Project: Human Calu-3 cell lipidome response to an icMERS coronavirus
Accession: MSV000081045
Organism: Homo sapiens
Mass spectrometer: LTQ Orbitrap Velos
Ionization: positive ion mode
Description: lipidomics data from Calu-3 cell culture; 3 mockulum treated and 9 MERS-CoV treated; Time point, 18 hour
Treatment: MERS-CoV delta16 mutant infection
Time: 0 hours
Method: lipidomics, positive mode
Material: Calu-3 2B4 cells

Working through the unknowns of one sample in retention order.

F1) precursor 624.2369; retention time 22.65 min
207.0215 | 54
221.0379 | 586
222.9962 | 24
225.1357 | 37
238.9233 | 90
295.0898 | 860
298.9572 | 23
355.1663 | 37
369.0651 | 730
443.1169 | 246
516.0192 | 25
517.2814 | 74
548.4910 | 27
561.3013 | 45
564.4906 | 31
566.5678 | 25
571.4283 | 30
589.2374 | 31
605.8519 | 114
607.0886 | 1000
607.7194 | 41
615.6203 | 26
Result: Likely siloxane background ion. A better scan would help confirm this. Confidence 0.93.

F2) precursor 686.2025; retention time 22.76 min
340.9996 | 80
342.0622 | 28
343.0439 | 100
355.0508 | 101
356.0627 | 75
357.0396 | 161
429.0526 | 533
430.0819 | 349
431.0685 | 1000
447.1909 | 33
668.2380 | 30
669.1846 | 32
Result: Likely siloxane background ion. A better scan would help confirm this. Confidence 0.93.

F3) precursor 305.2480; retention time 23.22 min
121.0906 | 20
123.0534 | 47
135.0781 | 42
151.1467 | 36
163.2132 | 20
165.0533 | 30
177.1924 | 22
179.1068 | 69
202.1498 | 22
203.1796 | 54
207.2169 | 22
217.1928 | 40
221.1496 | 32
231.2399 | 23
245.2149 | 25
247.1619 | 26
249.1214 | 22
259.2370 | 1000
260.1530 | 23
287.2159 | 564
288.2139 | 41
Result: The ion is C20H33O2+. A better scan would help confirm this. Much of the strong signal is not assigned to this ion.

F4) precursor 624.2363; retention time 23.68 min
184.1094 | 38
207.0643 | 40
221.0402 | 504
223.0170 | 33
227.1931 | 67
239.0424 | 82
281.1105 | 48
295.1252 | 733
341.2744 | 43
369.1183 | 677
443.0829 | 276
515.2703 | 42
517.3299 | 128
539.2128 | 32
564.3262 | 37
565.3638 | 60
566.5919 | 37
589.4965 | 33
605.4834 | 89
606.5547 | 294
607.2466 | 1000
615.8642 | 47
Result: Likely siloxane background ion. A better scan would help confirm this. Confidence 0.93.

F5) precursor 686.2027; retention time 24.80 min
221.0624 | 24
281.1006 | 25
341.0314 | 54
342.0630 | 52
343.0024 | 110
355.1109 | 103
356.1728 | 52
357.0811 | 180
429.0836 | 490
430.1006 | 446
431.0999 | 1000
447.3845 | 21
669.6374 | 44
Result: Likely siloxane background ion. A better scan would help confirm this. Confidence 0.93.

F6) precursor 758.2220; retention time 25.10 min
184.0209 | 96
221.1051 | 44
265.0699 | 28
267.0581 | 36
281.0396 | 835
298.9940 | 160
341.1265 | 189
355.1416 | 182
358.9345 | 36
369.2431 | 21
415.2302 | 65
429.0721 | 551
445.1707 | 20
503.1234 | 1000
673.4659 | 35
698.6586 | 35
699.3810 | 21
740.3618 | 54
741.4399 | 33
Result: Likely siloxane background ion. A better scan would help confirm this. Confidence 0.93.

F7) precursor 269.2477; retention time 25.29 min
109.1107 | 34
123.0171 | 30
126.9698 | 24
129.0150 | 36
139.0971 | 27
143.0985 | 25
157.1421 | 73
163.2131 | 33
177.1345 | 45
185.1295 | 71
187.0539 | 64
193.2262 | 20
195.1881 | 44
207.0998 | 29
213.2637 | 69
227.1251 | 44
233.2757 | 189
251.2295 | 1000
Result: Tentative composition C17H33O2+. A better scan would help confirm this. Much of the strong signal is not assigned to this ion.

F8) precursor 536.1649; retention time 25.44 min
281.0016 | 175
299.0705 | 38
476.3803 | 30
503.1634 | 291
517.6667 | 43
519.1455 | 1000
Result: Likely siloxane background ion. A better scan would help confirm this. Confidence 0.93.

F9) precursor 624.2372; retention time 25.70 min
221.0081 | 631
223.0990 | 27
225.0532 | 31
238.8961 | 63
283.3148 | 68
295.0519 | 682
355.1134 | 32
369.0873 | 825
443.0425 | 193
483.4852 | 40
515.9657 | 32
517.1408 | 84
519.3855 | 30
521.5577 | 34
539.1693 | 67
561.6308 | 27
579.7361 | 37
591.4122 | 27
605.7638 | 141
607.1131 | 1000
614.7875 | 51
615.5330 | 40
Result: Likely siloxane background ion. A better scan would help confirm this. Confidence 0.93.

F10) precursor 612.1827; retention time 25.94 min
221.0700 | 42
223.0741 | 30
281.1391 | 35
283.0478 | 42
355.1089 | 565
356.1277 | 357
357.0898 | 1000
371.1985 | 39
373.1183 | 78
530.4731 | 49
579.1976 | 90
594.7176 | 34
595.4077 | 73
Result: Likely siloxane background ion. A better scan would help confirm this. Confidence 0.93.

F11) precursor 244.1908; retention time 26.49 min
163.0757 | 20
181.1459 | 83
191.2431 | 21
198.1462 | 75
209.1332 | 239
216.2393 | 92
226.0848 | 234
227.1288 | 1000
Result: Tentative composition C13H26NO3+. Much of the strong signal is not assigned to this ion.

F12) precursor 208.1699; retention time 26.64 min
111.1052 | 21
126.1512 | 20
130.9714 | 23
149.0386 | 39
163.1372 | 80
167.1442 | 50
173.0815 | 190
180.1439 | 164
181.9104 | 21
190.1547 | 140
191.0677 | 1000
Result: The ion is C13H22NO+. A better scan would help confirm this. Much of the strong signal is not assigned to this ion.

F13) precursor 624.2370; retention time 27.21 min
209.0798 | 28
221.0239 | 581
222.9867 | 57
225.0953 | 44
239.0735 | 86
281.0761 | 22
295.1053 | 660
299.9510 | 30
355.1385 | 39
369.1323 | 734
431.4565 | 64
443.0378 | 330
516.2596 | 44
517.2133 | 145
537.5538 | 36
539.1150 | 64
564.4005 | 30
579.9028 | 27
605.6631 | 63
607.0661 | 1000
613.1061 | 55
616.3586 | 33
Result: Likely siloxane background ion. A better scan would help confirm this. Confidence 0.93.

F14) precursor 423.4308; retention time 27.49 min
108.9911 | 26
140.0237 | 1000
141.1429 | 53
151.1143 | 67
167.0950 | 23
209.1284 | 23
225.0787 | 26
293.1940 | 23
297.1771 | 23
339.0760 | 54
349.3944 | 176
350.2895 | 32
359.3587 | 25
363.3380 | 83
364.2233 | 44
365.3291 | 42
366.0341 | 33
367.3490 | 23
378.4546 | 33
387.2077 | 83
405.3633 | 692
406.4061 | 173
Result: Tentative composition C27H55N2O+. Much of the strong signal is not assigned to this ion.

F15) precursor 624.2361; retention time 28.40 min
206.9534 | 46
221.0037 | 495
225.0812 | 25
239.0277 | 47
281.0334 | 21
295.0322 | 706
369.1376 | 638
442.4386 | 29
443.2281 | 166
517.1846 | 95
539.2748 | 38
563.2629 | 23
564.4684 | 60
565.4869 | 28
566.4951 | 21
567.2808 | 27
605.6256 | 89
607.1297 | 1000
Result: Likely siloxane background ion. A better scan would help confirm this. Confidence 0.93.

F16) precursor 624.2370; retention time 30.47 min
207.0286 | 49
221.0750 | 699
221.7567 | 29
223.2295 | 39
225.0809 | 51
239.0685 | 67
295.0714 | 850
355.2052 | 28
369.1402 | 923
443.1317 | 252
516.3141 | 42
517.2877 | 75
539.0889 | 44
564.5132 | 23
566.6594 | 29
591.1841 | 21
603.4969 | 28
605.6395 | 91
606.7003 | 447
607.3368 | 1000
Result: Likely siloxane background ion. A better scan would help confirm this. Confidence 0.93.

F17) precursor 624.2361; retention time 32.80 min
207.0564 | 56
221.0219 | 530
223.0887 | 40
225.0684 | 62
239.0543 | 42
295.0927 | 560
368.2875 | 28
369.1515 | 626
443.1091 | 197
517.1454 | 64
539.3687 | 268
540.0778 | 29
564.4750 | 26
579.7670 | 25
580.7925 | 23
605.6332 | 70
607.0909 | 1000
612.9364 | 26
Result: Likely siloxane background ion. A better scan would help confirm this. Confidence 0.93.

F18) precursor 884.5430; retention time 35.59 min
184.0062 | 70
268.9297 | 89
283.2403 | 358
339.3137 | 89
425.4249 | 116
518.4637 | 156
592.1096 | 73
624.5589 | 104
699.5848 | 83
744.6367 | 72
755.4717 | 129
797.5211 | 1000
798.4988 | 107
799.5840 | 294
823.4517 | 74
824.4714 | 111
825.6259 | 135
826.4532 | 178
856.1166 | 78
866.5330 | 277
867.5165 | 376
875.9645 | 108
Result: Neutral losses: NH3 to 867.5165, H2O to 866.5330.

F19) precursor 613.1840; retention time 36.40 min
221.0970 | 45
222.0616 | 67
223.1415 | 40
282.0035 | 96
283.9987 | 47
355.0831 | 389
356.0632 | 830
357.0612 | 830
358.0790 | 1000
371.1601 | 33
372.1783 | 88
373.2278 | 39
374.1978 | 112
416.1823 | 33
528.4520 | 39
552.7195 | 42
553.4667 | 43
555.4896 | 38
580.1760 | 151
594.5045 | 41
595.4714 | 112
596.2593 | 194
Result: Ranked ion formulas (unconfirmed): C30H33N2O10S+ (score 0.11, explains 72%).

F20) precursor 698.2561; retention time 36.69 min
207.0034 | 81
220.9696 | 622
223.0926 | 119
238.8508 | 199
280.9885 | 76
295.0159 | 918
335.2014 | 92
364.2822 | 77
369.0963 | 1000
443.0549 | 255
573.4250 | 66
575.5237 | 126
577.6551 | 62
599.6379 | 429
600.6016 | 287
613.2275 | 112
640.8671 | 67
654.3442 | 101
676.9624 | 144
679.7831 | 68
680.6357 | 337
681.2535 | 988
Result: Likely siloxane background ion. A better scan would help confirm this. Confidence 0.93.

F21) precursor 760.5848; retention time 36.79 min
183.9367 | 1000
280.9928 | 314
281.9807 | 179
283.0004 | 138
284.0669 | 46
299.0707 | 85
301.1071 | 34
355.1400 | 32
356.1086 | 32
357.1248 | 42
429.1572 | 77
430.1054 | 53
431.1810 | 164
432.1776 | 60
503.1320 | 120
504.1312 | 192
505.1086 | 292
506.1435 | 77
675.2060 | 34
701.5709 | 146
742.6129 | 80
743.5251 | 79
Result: Tentative composition C42H83NO8P+. Much of the strong signal is not assigned to this ion.

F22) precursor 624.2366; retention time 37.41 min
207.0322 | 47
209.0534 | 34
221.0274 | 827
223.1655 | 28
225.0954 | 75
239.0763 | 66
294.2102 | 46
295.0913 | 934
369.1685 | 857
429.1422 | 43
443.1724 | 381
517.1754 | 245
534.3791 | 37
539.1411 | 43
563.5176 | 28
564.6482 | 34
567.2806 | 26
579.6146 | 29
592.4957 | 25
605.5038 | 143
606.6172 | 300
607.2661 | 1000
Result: Likely siloxane background ion. A better scan would help confirm this. Confidence 0.93.
